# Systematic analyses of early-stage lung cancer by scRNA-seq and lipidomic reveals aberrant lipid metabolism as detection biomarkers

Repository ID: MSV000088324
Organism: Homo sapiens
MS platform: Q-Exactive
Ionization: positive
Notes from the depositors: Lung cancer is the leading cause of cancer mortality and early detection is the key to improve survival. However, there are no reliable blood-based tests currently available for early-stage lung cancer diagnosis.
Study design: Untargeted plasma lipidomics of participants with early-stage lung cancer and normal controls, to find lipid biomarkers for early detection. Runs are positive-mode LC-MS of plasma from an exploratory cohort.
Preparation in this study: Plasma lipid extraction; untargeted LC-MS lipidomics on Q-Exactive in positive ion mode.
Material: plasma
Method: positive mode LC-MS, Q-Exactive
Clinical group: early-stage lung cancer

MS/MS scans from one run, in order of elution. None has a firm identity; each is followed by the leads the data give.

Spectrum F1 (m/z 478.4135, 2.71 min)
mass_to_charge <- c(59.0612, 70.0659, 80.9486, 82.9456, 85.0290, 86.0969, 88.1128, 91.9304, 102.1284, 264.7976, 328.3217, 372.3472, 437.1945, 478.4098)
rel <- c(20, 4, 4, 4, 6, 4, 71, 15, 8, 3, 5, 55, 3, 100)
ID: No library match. Candidate ion formulas, none certain: C26H56NO6+ 0.10. Small ions: 102.1284 C6H16N+, 88.1128 C5H14N+, 86.0969 C5H12N+, 85.0290 C4H5O2+, 70.0659 C4H8N+, 59.0612 C2H7N2+.

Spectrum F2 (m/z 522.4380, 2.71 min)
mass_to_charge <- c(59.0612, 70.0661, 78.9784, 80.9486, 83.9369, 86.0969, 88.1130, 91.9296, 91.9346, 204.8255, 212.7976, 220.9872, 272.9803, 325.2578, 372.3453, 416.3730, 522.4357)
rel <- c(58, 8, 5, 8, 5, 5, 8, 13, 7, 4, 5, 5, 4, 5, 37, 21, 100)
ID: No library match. No formula scored well. Small ions: 88.1130 C5H14N+, 86.0969 C5H12N+, 70.0661 C4H8N+, 59.0612 C2H7N2+.

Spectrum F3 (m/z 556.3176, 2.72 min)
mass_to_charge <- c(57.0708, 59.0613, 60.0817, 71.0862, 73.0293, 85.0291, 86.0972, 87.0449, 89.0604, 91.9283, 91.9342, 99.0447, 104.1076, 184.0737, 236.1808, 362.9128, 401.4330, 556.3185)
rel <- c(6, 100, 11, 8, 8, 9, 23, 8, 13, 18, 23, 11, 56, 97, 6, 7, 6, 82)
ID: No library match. No formula scored well. Small ions: 104.1076 C5H14NO+, 89.0604 C4H9O2+, 87.0449 C4H7O2+, 86.0972 C5H12N+, 85.0291 C4H5O2+, 73.0293 C3H5O2+, 71.0862 C5H11+, 60.0817 C3H10N+, 59.0613 C2H7N2+, 57.0708 C4H9+.

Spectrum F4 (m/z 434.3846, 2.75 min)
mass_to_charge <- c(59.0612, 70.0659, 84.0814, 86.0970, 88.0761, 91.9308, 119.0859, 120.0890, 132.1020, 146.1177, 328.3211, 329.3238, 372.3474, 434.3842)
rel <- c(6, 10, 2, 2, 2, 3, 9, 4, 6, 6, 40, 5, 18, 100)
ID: Best ion formula, uncertain: C24H52NO5+.
Peak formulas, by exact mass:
  434.3842 = precursor
  372.3474 = C22H46NO3+ (C2H6O2 lost)
  328.3211 = C20H42NO2+
  146.1177 = C7H16NO2+
  132.1020 = C6H14NO2+
  119.0859 = C9H11+
  88.0761 = C4H10NO+
  86.0970 = C5H12N+
  84.0814 = C5H10N+
  70.0659 = C4H8N+
Candidates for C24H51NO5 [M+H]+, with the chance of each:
  CCCCCCCCCCCCCCN(CCOCCO)CCOCCOCCO (in silico) 0.22
  not listed 0.78

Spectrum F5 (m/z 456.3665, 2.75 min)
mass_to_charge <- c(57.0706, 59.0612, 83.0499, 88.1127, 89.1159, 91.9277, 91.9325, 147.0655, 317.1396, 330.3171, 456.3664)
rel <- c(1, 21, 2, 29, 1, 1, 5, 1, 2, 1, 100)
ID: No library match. No formula scored well. Small ions: 88.1127 C5H14N+, 59.0612 C2H7N2+.

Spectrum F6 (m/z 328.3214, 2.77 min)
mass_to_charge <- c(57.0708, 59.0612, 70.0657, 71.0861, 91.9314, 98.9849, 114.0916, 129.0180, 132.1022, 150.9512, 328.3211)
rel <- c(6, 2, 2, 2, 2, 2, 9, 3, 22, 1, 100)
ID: Best ion formula, uncertain: C20H42NO2+.
Peak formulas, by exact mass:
  328.3211 = precursor
  132.1022 = C6H14NO2+
  114.0916 = C6H12NO+
  71.0861 = C5H11+
  70.0657 = C4H8N+
  57.0708 = C4H9+

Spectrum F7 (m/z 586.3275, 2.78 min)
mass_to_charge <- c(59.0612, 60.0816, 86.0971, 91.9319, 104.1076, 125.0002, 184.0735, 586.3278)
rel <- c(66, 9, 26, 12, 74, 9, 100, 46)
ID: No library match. No formula scored well. Small ions: 104.1076 C5H14NO+, 86.0971 C5H12N+, 60.0816 C3H10N+, 59.0612 C2H7N2+.

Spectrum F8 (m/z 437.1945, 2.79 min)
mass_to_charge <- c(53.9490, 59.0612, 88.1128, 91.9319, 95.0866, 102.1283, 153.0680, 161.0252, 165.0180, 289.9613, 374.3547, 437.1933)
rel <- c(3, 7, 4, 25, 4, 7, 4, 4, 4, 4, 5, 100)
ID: Best ion formula, uncertain: C24H30NaO6+. A better scan would help confirm this.

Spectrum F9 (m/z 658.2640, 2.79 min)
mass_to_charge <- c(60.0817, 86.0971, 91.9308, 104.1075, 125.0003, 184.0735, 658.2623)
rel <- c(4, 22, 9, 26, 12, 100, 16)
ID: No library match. No formula scored well. Small ions: 104.1075 C5H14NO+, 86.0971 C5H12N+.

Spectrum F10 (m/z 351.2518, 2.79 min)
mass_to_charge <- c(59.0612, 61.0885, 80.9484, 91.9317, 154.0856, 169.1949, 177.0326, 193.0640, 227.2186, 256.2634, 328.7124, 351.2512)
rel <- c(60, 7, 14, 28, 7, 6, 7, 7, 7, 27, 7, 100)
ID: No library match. No formula scored well. Small ions: 169.1949 C12H25+, 59.0612 C2H7N2+.

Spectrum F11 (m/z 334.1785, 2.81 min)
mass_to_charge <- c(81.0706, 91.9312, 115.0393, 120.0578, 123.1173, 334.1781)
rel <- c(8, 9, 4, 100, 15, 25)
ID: Likely formula C16H28ClNO4 ([M+H]+, ion C16H29ClNO4+).
Peak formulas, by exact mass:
  334.1781 = precursor
  123.1173 = C9H15+
  120.0578 = C5H11ClN+
  115.0393 = C5H7O3+
  81.0706 = C6H9+
Candidates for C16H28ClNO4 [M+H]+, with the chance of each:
  CC1(C)CC(OC(=O)CCCC(=O)O)CC(C)(C)N1CCCl (in silico) 0.14
  not listed 0.86

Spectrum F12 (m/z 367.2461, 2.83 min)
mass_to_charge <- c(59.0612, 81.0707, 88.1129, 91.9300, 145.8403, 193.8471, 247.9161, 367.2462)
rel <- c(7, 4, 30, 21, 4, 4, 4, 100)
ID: The ion is C19H36NaO5+. This ion alone may not settle the call.

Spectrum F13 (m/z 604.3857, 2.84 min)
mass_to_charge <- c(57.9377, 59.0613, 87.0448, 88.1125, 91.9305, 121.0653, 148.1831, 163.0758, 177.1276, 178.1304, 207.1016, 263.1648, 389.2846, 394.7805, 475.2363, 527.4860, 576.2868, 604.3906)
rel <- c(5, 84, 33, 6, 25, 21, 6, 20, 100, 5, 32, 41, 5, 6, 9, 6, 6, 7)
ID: [M+NH4]+ of C34H50O8; probably Cc1cc(CCC(=O)OCCOCCOCCOC(=O)CCc2cc(C)c(O)c(C(C)(C)C)c2)cc(C(C)(C)C)c1O or a near isomer.
Peak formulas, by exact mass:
  604.3906 = precursor
  475.2363 = C26H35O8+
  263.1648 = C16H23O3+
  207.1016 = C12H15O3+
  177.1276 = C12H17O+
  163.0758 = C10H11O2+
  121.0653 = C8H9O+
  87.0448 = C4H7O2+
Candidates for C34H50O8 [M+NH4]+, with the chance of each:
  Cc1cc(CCC(=O)OCCOCCOCCOC(=O)CCc2cc(C)c(O)c(C(C)(C)C)c2)cc(C(C)(C)C)c1O 0.15
  not listed 0.85

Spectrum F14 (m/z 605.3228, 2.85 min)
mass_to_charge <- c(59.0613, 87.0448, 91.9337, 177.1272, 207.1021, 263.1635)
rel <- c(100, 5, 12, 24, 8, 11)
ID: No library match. No formula scored well. Small ions: 87.0448 C4H7O2+, 59.0613 C2H7N2+.

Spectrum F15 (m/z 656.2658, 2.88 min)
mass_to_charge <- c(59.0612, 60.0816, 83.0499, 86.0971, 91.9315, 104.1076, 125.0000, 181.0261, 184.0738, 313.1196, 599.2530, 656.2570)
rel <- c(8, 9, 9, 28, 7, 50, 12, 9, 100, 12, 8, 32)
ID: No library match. No formula scored well. Small ions: 104.1076 C5H14NO+, 86.0971 C5H12N+, 60.0816 C3H10N+, 59.0612 C2H7N2+.

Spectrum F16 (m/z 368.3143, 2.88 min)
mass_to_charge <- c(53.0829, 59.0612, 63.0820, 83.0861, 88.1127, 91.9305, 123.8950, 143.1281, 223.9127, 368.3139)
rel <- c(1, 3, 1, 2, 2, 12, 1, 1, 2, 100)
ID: Best ion formula, uncertain: C20H43NNaO3+. This ion alone may not settle the call.

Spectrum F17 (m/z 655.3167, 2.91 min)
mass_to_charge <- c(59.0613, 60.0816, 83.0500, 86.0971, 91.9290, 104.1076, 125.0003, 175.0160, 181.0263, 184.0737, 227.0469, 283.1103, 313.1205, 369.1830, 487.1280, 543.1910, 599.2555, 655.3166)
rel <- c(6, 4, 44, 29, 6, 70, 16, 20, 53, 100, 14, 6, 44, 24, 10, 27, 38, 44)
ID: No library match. Candidate ion formulas, none certain: C40H44N2NaO5+ 0.15. Mass differences fit C4H8 to 599.2555. Small ions: 104.1076 C5H14NO+, 86.0971 C5H12N+, 59.0613 C2H7N2+.

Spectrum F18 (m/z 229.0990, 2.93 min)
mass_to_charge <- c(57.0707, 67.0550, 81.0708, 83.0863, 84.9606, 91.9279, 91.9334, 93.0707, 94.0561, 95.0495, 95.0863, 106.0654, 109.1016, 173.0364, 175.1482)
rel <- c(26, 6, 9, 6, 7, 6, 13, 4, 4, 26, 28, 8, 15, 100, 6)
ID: Likely formula C11H17O3P ([M+H]+, ion C11H18O3P+). Likely class: Benzene and substituted derivatives.
Peak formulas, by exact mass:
  173.0364 = C7H10O3P+ (C4H8 lost)
  109.1016 = C8H13+
  95.0863 = C7H11+
  93.0707 = C7H9+
  83.0863 = C6H11+
  81.0708 = C6H9+
  67.0550 = C5H7+
  57.0707 = C4H9+
Candidates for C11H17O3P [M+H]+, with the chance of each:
  (4-tert-butylphenoxy)-methylphosphinic acid, CC(C)(C)c1ccc(OP(C)(=O)O)cc1 0.10
  [butoxy(methyl)phosphoryl]oxybenzene, CCCCOP(C)(=O)Oc1ccccc1 0.05
  not listed 0.85

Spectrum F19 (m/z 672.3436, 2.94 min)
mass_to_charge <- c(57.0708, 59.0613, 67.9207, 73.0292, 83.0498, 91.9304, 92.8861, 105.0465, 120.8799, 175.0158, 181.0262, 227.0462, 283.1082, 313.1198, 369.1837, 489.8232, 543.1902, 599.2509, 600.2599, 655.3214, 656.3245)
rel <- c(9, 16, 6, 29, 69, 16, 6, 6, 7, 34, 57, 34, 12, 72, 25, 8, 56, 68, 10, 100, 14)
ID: Likely formula C33H52O9P2 ([M+NH4]+, ion C33H56NO9P2+).
Peak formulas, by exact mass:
  655.3214 = C33H53O9P2+ (NH3 lost)
  543.1902 = C25H37O9P2+
  369.1837 = C19H30O5P+
  313.1198 = C15H22O5P+
  283.1082 = C13H17NO6+•
  227.0462 = C10H12O4P+
  181.0262 = C5H10O5P+
  175.0158 = C6H8O4P+
  83.0498 = C5H7O+
  73.0292 = C3H5O2+
  57.0708 = C4H9+
Candidates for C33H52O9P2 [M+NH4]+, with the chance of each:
  CC(C)(C)c1ccc(OP(=O)(O)OCC2(CO)COP(=O)(Oc3ccc(C(C)(C)C)cc3C(C)(C)C)OC2)c(C(C)(C)C)c1 (in silico) 0.13
  not listed 0.87
